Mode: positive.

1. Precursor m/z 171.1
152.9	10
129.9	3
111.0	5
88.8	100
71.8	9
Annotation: Ion formula probably C9H19N2O+. The call may need more than this one scan. Retention 24.7 min. Energy setting: 35.

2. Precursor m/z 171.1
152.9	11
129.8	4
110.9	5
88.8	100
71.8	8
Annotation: Ion formula probably C9H19N2O+. The call may need more than this one scan. Retention 24.5 min. Energy setting: 35.

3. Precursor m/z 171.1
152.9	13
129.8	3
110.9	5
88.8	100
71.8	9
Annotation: Ion formula probably C9H19N2O+. The call may need more than this one scan. Retention 24.8 min. Energy setting: 35.

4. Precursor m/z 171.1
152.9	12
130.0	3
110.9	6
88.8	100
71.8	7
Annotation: Ion formula probably C9H19N2O+. The call may need more than this one scan. Retention 25.0 min. Energy setting: 35.

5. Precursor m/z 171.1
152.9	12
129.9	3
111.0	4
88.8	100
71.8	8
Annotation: Ion formula probably C9H19N2O+. The call may need more than this one scan. Retention 24.9 min. Energy setting: 35.

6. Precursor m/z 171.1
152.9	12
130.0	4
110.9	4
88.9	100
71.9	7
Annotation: Ion formula probably C9H19N2O+. The call may need more than this one scan. Retention 24.6 min. Energy setting: 35.

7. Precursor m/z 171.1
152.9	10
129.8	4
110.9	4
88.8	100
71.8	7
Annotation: Ion formula probably C9H19N2O+. The call may need more than this one scan. Retention 24.7 min. Energy setting: 35.

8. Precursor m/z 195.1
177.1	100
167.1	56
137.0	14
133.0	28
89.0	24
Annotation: Ion formula probably C8H11N4O2+. The call may need more than this one scan. Retention 25.0 min. Energy setting: 35.

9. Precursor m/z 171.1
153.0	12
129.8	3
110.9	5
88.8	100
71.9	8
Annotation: Ion formula probably C9H19N2O+. The call may need more than this one scan. Retention 24.8 min. Energy setting: 35.

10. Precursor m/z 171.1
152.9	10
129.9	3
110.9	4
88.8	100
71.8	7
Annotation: Ion formula probably C9H19N2O+. The call may need more than this one scan. Retention 24.6 min. Energy setting: 35.

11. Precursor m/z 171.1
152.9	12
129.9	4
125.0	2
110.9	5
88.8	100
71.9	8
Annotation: Ion formula probably C9H19N2O+. The call may need more than this one scan. Retention 24.9 min. Energy setting: 35.

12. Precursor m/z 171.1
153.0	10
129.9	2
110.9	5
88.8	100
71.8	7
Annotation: Ion formula probably C9H19N2O+. The call may need more than this one scan. Retention 25.0 min. Energy setting: 35.

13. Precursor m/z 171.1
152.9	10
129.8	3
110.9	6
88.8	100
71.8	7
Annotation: Ion formula probably C9H19N2O+. The call may need more than this one scan. Retention 24.9 min. Energy setting: 35.

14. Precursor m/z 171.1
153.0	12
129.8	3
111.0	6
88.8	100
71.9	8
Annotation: Ion formula probably C9H19N2O+. The call may need more than this one scan. Retention 24.7 min. Energy setting: 35.

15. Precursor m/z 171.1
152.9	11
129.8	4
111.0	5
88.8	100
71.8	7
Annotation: Ion formula probably C9H19N2O+. The call may need more than this one scan. Retention 25.1 min. Energy setting: 35.

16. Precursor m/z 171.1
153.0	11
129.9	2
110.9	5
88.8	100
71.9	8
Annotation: Ion formula probably C9H19N2O+. The call may need more than this one scan. Retention 24.5 min. Energy setting: 35.

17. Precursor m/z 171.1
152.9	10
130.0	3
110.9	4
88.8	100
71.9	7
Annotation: Ion formula probably C9H19N2O+. The call may need more than this one scan. Retention 24.4 min. Energy setting: 35.

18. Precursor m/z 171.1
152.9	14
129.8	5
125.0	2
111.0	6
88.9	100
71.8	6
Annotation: Ion formula probably C9H19N2O+. The call may need more than this one scan. Retention 24.8 min. Energy setting: 35.

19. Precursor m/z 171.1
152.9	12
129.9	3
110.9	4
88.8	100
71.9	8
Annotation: Ion formula probably C9H19N2O+. The call may need more than this one scan. Retention 24.9 min. Energy setting: 35.

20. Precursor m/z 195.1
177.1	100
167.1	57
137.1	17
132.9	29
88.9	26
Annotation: Ion formula probably C8H11N4O2+. The call may need more than this one scan. Retention 24.8 min. Energy setting: 35.

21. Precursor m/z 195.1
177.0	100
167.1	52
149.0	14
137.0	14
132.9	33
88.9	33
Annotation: Ion formula probably C8H11N4O2+. The call may need more than this one scan. Retention 25.0 min. Energy setting: 35.

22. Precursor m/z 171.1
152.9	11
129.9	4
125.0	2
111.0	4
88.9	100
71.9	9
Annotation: Ion formula probably C9H19N2O+. The call may need more than this one scan. Retention 24.6 min. Energy setting: 35.

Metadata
Organism listed for the study: Solanum lycopersicum
Mass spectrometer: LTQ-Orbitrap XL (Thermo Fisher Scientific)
This injection: organism: Solanum lycopersicum; isolate: KTP001; dev stage: stage 1 fruit; tissue: fruit
Dataset: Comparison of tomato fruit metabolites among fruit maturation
